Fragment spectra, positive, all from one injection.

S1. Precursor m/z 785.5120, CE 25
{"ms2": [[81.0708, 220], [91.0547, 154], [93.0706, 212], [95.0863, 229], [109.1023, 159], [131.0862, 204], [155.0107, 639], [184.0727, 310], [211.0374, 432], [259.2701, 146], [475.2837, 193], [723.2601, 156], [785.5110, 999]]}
Low-mass fragments fit 131.0862 C10H11+, 109.1023 C8H13+, 95.0863 C7H11+, 93.0706 C7H9+, 91.0547 C7H7+, 81.0708 C6H9+. Possible markers: 91.0547 (benzyl or tropylium). Elutes at 6.8 min.

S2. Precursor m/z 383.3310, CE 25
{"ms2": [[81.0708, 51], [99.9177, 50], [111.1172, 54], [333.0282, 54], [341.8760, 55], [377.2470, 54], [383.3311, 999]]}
Ion formula probably C27H43O+. A better scan would help confirm this. Elutes at 6.8 min.

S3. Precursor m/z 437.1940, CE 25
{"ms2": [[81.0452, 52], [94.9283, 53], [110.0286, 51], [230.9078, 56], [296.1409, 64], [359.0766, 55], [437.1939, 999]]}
Ion formula C24H30NaO6+; adduct and structure open. This ion alone may not settle the call. Elutes at 6.8 min.

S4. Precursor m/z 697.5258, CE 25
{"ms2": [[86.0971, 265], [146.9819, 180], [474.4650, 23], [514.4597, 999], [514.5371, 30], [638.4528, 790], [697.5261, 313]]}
Ion formula C37H75N2NaO6P+; adduct and structure open. Elutes at 6.8 min.

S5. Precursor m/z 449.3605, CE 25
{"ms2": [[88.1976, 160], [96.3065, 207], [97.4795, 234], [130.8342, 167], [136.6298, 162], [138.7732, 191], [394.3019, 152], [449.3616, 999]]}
Ion formula C26H50NaO4+; adduct and structure open. This ion alone may not settle the call. Elutes at 6.8 min.

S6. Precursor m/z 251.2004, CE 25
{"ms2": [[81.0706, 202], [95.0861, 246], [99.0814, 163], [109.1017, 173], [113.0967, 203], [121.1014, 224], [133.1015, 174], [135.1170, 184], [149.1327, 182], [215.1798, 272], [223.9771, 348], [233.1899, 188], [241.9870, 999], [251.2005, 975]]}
Ion formula C16H27O2+; adduct and structure open. Estimated probability 0.91. Elutes at 6.8 min.
Assigned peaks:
- 81.0706 C6H9+
- 95.0861 C7H11+
- 99.0814 C6H11O+
- 109.1017 C8H13+
- 113.0967 C7H13O+
- 121.1014 C9H13+
- 133.1015 C10H13+
- 135.1170 C10H15+
- 149.1327 C11H17+
- 215.1798 C16H23+ (loss of 2 H2O)
- 251.2005 C16H27O2+ precursor

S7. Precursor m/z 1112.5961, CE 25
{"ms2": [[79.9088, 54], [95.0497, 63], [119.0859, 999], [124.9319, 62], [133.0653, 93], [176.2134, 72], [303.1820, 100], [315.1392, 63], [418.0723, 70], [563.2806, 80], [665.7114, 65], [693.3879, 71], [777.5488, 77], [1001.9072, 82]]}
Low-mass fragments fit 119.0859 C9H11+, 95.0497 C6H7O+. Elutes at 6.9 min.

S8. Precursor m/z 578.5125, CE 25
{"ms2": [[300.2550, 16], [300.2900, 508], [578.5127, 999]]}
Ion formula probably C34H69NNaO4+. This ion alone may not settle the call. Elutes at 6.9 min.

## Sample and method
Sample origin: Homo sapiens
Acquired on: Thermo Q Exactive Orbitrap
Extract: methanol-chloroform lipid extraction
Medium: DMEM with 10% fetal bovine serum
Method: positive ion mode
Genotype: STBD1 knockdown (shSTBD1)
Strain: RCC4
Material: renal cancer cells
Study: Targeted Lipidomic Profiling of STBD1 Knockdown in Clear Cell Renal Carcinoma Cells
